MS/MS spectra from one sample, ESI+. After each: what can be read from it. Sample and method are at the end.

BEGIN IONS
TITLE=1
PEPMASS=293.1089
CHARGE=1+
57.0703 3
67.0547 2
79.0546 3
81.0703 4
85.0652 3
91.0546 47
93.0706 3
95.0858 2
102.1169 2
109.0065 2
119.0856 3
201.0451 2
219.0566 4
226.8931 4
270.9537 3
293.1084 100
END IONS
Fragments with one fitting formula: 91.0546 C7H7+, 85.0652 C5H9O+, 81.0703 C6H9+, 79.0546 C6H7+, 67.0547 C5H7+, 57.0703 C4H9+. Possible markers: 91.0546 (benzyl or tropylium). Retention time: 4.0 min.

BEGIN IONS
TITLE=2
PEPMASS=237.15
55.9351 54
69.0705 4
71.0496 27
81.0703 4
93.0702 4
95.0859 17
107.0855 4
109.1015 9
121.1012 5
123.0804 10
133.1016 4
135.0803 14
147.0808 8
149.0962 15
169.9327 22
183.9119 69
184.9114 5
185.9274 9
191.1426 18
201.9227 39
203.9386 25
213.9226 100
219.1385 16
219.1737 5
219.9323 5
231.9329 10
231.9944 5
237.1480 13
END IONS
Fragments with one fitting formula: 149.0962 C10H13O+, 135.0803 C9H11O+, 123.0804 C8H11O+, 109.1015 C8H13+, 95.0859 C7H11+, 71.0496 C4H7O+. Retention time: 4.0 min.

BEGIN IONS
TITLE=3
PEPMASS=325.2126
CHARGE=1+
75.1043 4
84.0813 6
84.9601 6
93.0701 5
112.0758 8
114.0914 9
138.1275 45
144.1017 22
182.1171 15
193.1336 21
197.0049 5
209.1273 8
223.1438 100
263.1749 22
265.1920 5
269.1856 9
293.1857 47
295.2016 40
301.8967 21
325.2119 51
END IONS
Fragments with one fitting formula: 114.0914 C6H12NO+, 112.0758 C6H10NO+, 93.0701 C7H9+, 84.0813 C5H10N+. Retention time: 4.0 min.

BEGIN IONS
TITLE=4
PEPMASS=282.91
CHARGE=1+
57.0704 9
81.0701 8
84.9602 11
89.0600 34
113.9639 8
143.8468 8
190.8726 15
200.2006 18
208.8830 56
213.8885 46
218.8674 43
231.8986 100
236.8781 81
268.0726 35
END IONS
Likely inorganic or metal-containing ion. Retention time: 4.0 min.

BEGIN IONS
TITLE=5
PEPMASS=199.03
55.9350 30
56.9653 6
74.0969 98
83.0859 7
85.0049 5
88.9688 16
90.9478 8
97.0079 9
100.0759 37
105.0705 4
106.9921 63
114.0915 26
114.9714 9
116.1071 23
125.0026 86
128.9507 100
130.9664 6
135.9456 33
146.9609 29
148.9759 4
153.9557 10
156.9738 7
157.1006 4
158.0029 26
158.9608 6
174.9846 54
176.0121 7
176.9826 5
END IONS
No confident match or formula. Retention time: 4.1 min.

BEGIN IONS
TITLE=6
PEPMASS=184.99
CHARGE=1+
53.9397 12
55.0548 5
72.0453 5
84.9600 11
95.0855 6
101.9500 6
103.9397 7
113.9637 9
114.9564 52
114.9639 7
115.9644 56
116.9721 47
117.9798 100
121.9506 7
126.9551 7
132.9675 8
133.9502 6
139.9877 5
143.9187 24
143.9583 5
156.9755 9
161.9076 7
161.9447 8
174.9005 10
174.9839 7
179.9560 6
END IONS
Likely inorganic or metal-containing ion. Retention time: 4.1 min.

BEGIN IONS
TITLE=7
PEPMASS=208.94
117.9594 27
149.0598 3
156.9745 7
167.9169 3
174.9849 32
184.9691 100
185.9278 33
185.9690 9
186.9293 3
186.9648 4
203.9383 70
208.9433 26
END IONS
Likely inorganic or metal-containing ion. Retention time: 4.1 min.

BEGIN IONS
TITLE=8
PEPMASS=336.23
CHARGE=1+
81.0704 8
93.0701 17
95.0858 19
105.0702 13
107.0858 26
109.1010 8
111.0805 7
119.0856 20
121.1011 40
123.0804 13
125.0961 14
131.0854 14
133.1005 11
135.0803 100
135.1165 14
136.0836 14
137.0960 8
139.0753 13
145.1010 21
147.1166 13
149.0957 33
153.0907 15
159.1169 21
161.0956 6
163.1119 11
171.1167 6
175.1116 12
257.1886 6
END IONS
Fragments with one fitting formula: 163.1119 C11H15O+, 159.1169 C12H15+, 145.1010 C11H13+, 137.0960 C9H13O+, 135.0803 C9H11O+, 131.0854 C10H11+, 125.0961 C8H13O+, 123.0804 C8H11O+, 121.1011 C9H13+, 119.0856 C9H11+, 111.0805 C7H11O+, 109.1010 C8H13+, 107.0858 C8H11+, 105.0702 C8H9+, 95.0858 C7H11+, 93.0701 C7H9+, 81.0704 C6H9+. Retention time: 4.1 min.

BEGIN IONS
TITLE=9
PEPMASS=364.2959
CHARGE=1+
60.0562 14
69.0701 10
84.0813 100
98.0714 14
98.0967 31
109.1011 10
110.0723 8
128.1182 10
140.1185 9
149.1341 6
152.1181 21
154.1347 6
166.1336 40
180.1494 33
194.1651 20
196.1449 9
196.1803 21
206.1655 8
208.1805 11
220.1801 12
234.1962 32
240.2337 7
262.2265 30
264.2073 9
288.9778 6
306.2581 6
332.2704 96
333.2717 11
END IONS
Fragments with one fitting formula: 152.1181 C8H14N3+, 140.1185 C7H14N3+, 128.1182 C6H14N3+, 109.1011 C8H13+, 98.0967 C6H12N+, 98.0714 C4H8N3+, 84.0813 C5H10N+, 69.0701 C5H9+. Possible markers: 84.0813 (lysine or pipecolate immonium). Retention time: 4.2 min.

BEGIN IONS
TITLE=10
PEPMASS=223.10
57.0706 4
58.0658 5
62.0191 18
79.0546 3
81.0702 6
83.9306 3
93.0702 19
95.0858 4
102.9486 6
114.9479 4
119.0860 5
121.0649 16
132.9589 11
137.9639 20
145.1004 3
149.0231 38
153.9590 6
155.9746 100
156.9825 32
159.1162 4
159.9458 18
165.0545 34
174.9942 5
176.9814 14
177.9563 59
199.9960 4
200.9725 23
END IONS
Fragments with one fitting formula: 93.0702 C7H9+, 81.0702 C6H9+. Retention time: 4.2 min.

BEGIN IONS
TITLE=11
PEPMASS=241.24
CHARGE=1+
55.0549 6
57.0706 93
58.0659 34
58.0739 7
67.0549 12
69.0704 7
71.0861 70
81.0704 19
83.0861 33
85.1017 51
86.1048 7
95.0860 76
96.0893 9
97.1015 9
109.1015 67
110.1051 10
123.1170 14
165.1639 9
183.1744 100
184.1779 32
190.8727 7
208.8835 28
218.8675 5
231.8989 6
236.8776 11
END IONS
No annotation. Retention time: 4.3 min.

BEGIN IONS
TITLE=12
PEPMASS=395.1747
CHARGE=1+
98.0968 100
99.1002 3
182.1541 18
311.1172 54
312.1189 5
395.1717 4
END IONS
Fragments with one fitting formula: 98.0968 C6H12N+. Retention time: 4.3 min.

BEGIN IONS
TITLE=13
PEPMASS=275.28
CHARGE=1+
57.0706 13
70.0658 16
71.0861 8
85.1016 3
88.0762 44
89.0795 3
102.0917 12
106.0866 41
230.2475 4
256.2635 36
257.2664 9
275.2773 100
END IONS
Fragments with one fitting formula: 102.0917 C5H12NO+, 88.0762 C4H10NO+, 71.0861 C5H11+. Retention time: 4.3 min.

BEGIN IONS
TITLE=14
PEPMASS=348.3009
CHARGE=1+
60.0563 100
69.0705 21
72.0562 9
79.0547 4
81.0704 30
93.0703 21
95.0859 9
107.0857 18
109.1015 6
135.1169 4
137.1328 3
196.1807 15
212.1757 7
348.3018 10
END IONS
Fragments with one fitting formula: 109.1015 C8H13+, 107.0857 C8H11+, 95.0859 C7H11+, 93.0703 C7H9+, 81.0704 C6H9+, 72.0562 C2H6N3+, 69.0705 C5H9+. Retention time: 4.3 min.

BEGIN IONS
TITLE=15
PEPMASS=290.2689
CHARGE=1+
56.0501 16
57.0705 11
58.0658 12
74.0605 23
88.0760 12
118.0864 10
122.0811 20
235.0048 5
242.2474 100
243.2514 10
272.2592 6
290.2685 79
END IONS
Fragments with one fitting formula: 122.0811 C4H12NO3+, 118.0864 C5H12NO2+, 88.0760 C4H10NO+, 74.0605 C3H8NO+. Retention time: 4.3 min.

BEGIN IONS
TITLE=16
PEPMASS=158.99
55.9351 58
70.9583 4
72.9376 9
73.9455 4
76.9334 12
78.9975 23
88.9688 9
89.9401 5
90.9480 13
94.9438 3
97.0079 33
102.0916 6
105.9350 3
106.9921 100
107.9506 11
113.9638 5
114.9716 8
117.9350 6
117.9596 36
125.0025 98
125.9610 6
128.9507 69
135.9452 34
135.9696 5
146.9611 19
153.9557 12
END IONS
Likely inorganic or metal-containing ion. Retention time: 4.4 min.

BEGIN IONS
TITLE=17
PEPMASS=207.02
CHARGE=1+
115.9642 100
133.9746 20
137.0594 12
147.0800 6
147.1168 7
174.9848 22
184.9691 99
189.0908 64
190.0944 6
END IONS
Likely inorganic or metal-containing ion. Retention time: 4.4 min.

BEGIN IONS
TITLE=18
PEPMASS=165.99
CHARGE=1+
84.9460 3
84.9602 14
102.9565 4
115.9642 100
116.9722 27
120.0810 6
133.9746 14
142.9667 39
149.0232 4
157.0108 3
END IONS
Likely inorganic or metal-containing ion. Retention time: 4.4 min.

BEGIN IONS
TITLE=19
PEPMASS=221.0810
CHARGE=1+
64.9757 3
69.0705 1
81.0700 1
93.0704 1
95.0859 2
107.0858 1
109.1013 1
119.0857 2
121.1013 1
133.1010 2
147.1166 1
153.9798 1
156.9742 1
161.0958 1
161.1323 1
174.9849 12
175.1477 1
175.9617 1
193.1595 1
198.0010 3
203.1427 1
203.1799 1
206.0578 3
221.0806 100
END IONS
Fragments with one fitting formula: 133.1010 C10H13+, 119.0857 C9H11+, 107.0858 C8H11+, 95.0859 C7H11+, 81.0700 C6H9+, 69.0705 C5H9+. Retention time: 4.4 min.

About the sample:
Organism or sample type: Euphorbiaceae
Mass spectrometer: Q-Exactive Plus
Study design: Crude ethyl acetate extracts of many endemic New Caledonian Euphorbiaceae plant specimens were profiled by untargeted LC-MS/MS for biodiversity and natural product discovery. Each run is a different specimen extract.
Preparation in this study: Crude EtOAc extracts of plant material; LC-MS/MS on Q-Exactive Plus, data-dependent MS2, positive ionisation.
Method: Q-Exactive Plus, ddMS2, positive mode
Setting: New Caledonia
Material: plant crude extract
Extract: ethyl acetate
Project: New Caledonian Euphorbiaceae part2
Accession: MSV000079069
